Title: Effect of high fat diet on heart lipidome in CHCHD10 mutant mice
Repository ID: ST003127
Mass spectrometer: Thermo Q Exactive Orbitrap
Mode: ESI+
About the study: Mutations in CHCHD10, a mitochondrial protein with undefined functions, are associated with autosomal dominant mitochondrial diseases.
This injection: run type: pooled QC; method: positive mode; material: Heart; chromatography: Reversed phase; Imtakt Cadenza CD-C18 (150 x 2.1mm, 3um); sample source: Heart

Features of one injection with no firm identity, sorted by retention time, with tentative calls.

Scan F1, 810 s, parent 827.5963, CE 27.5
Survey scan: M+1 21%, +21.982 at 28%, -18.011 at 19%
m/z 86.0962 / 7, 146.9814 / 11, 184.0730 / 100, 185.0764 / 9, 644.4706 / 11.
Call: Probably PC 38:4;O, C46H84NO9P, as [M+H]+. The selected precursor is its M+1 isotope peak. Confidence 0.72.

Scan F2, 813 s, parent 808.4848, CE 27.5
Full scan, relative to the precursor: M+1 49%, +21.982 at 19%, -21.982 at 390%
m/z 67.0543 / 2, 79.0539 / 3, 81.0695 / 3, 86.0962 / 8 "C5H12N+", 91.0542 / 5 "C7H7+", 93.0694 / 2, 95.0854 / 3, 120.9658 / 28, 131.0847 / 2, 133.0998 / 3, 137.1525 / 2, 139.9212 / 2, 164.0079 / 34 "C2H8NNaO4P+", 184.0732 / 100, 185.0763 / 11, 186.0767 / 8, 469.9987 / 2, 487.2209 / 3, 645.4855 / 13, 667.4661 / 55, 668.4698 / 2, 765.4469 / 3, 808.4858 / 2 "C45H72NNaO8P+ (precursor)".
Call: Ion formula probably C45H72NNaO8P+. Another ion of the same compound would help confirm this. Confidence 0.79.

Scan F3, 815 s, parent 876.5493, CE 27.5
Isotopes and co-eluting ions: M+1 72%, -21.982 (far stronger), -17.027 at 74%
m/z 71.0780 / 4, 79.0537 / 5 "C6H7+", 81.0700 / 8 "C6H9+", 86.0962 / 46 "C5H12N+", 93.0699 / 6 "C7H9+", 95.0848 / 4 "C7H11+", 146.9814 / 78 "C2H5NaO4P+", 163.9959 / 5 "C5H3NNaO4+", 167.8097 / 5, 184.0729 / 53, 262.2530 / 6 "C18H32N+", 279.0618 / 5, 298.2076 / 5, 310.1058 / 5 "C18H16NO4+", 354.3102 / 5, 355.7075 / 5, 426.0374 / 6, 599.5026 / 21 "C39H67O4+", 655.7260 / 6, 671.4920 / 7, 693.4816 / 100, 838.2637 / 6, 844.9254 / 5.
Call: A weak lead: PC 42:10, C50H80NO8P, [M+Na]+. Confidence 0.62.

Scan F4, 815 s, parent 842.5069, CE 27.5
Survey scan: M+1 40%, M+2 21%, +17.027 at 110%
m/z 64.9291 / 6, 71.0720 / 7, 86.0962 / 46 "C5H12N+", 95.0522 / 7, 115.9617 / 7, 121.9167 / 7, 162.9552 / 51 "C2H5KO4P+", 169.1973 / 9, 184.0734 / 100, 414.2086 / 8, 550.3281 / 12, 621.4930 / 10, 659.4988 / 14.
Call: Probably PC 38:7, C46H78NO8P, as [M+K]+. Another ion of the same compound would help confirm this. Confidence 0.86.

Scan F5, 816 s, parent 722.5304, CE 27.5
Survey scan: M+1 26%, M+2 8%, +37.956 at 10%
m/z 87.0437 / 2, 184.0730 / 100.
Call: A weak lead: PC 30:0;O, C38H76NO9P, [M+H]+. Confidence 0.72.

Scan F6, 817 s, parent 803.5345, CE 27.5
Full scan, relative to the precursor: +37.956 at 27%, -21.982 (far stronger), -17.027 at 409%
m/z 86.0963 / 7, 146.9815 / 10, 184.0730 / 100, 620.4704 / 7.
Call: Composition C44H78NNaO8P+; not identified further. The selected precursor is its M+1 isotope peak. Confidence 0.96.

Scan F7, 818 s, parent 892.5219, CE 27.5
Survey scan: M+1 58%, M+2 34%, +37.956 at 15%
m/z 51.9038 / 4, 86.0963 / 59 "C5H12N+", 162.9553 / 100 "C2H5KO4P+", 618.1827 / 6, 842.5107 / 6 "C46H78KNO8P+ loss of C4H2", 855.0765 / 6.
Call: Probably PC 42:10, C50H80NO8P, as [M+K]+. Another ion of the same compound would help confirm this. Confidence 0.80.

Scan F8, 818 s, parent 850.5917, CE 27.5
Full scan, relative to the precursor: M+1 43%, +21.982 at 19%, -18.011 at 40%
m/z 86.0963 / 5 "C5H12N+", 146.9815 / 3, 184.0730 / 100, 667.4675 / 2.
Call: Likely formula C48H84NO9P ([M+H]+, ion C48H85NO9P+). Confidence 0.89.

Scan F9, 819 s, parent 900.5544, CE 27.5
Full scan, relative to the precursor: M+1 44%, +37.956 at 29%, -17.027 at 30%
m/z 57.0702 / 11 "C4H9+", 67.0542 / 19 "C5H7+", 93.0697 / 11 "C7H9+", 95.0853 / 27 "C7H11+", 98.0839 / 11, 109.1007 / 11 "C8H13+", 131.0853 / 15 "C10H11+", 146.9816 / 57, 184.0734 / 49, 296.1042 / 13 "C14H19NO4P+", 337.2708 / 16, 623.5034 / 100 "C41H67O4+", 814.3142 / 13.
Call: Ion formula probably C47H83NO13P+. Another ion of the same compound would help confirm this. Confidence 0.59.

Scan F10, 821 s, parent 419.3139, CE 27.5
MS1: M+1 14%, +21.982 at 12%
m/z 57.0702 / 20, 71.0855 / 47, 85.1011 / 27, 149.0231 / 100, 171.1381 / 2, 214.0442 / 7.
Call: Ranked ion formulas (unconfirmed): C26H43O4+, score 0.77. The first would be C26H42O4 as [M+H]+. If C26H43O4+: fragment formulas: 149.0231 C8H5O3+, 85.1011 C6H13+, 71.0855 C5H11+, 57.0702 C4H9+. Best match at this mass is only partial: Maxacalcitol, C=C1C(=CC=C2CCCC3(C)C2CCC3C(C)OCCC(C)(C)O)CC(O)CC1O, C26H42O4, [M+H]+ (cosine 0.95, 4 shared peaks).

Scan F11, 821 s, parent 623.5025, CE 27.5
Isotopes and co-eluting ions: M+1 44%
m/z 57.0702 / 82 "C4H9+", 67.0544 / 67 "C5H7+", 71.0855 / 94 "C5H11+", 79.0542 / 18 "C6H7+", 81.0697 / 74 "C6H9+", 83.0854 / 31 "C6H11+", 85.1011 / 58 "C6H13+", 87.0436 / 15 "C4H7O2+", 91.0541 / 78 "C7H7+", 93.0698 / 63 "C7H9+", 95.0853 / 100 "C7H11+", 97.1010 / 29 "C7H13+", 105.0694 / 52 "C8H9+", 107.0849 / 18 "C8H11+", 109.1009 / 53 "C8H13+", 117.0696 / 28 "C9H9+", 119.0854 / 54 "C9H11+", 120.8820 / 16, 121.1003 / 14 "C9H13+", 123.1164 / 22 "C9H15+", 131.0854 / 22 "C10H11+", 133.1007 / 25 "C10H13+", 137.1325 / 17 "C10H17+", 145.1013 / 20 "C11H13+", 157.1006 / 15 "C12H13+", 159.1158 / 15 "C12H15+", 416.3154 / 16, 623.4940 / 46.
Call: Ion formula probably C41H67O4+.

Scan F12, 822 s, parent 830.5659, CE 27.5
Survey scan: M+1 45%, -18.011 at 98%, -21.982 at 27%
m/z 86.0962 / 4 "C5H12N+", 184.0730 / 100, 185.0772 / 3.
Call: Ion formula probably C48H81NO8P+. Confidence 0.88.

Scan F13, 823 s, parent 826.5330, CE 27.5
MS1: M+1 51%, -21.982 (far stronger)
m/z 67.0543 / 3, 71.0729 / 3, 81.0699 / 4 "C6H9+", 86.0963 / 47 "C5H12N+", 91.0540 / 2, 95.0853 / 3, 105.0695 / 2, 121.1009 / 3, 135.1163 / 2, 146.9815 / 85 "C2H5NaO4P+", 164.9928 / 4 "C2H7NaO5P+", 184.0730 / 47, 439.2211 / 2, 513.2383 / 5 "C27H39NaO6P+", 621.4854 / 12, 643.4683 / 100, 644.4723 / 6, 767.4580 / 11.
Call: Likely formula C46H78NO8P ([M+Na]+, ion C46H78NNaO8P+). Confidence 0.82.

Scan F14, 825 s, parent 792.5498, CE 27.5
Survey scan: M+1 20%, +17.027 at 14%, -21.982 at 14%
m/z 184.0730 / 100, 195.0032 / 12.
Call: Ion formula probably C45H79NO8P+. Confidence 0.59.

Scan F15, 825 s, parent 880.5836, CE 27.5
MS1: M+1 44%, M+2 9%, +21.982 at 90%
m/z 86.0962 / 6 "C5H12N+", 184.0730 / 100, 185.0767 / 2.
Call: Ion formula probably C52H83NO8P+. Confidence 0.89.

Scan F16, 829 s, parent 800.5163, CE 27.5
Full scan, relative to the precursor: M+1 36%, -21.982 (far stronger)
m/z 86.0963 / 29 "C5H12N+", 95.0855 / 2, 123.1416 / 2, 124.9992 / 2, 140.9346 / 2, 146.9816 / 50 "C2H5NaO4P+", 184.0730 / 100, 185.0759 / 3, 253.0601 / 2, 595.4703 / 12, 617.4513 / 63, 632.8725 / 3, 644.3727 / 3, 741.4410 / 4.
Call: Ion formula probably C44H76NNaO8P+. Confidence 0.81.

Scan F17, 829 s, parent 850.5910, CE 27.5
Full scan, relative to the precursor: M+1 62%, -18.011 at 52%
m/z 86.0964 / 5 "C5H12N+", 184.0731 / 100.
Call: Likely formula C48H84NO9P ([M+H]+, ion C48H85NO9P+). Likely class: Glycerophospholipids. Confidence 0.89.

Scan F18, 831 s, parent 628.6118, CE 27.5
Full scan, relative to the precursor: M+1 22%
m/z 88.1120 / 3 "C5H14N+", 89.0595 / 4, 145.8694 / 3, 155.9724 / 2, 177.1123 / 2, 205.7735 / 2, 285.9462 / 2, 289.2605 / 3, 308.2953 / 3 "C20H38NO+", 321.3256 / 24 "C21H41N2+", 372.9884 / 2, 628.6129 / 100 "C41H78N3O+ (precursor)".
Call: [M]+ of C41H78N3O; a weak lead is CCCCCCCCC=CCCCCCCCC(=O)NCC[N+]1(C)CCN=C1CCCCCCCC=CCCCCCCCC or something close to it. A better scan would help confirm this. Confidence 0.59.
Ranked candidates for C41H78N3O [M]+: CCCCCCCCC=CCCCCCCCC(=O)NCC[N+]1(C)CCN=C1CCCCCCCC=CCCCCCCCC: 0.59 | something else: 0.41

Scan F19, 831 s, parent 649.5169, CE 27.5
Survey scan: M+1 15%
m/z 57.0700 / 17 "C4H9+", 67.0543 / 100 "C5H7+", 69.0698 / 33 "C5H9+", 79.0541 / 81 "C6H7+", 81.0697 / 83 "C6H9+", 83.0852 / 21 "C6H11+", 85.1011 / 22 "C6H13+", 91.0540 / 73 "C7H7+", 93.0696 / 41 "C7H9+", 95.0853 / 71 "C7H11+", 97.1009 / 24 "C7H13+", 107.0857 / 20 "C8H11+", 109.1010 / 21 "C8H13+", 117.0696 / 20 "C9H9+", 119.0850 / 35 "C9H11+", 121.1011 / 29 "C9H13+", 131.0850 / 20 "C10H11+", 133.1011 / 21 "C10H13+", 135.1167 / 24 "C10H15+", 143.0854 / 21 "C11H11+", 573.9612 / 20, 649.5249 / 39 "C43H69O4+ (precursor)".
Call: Likely formula C43H70O5 ([M+H-H2O]+, ion C43H69O4+). Confidence 0.85.
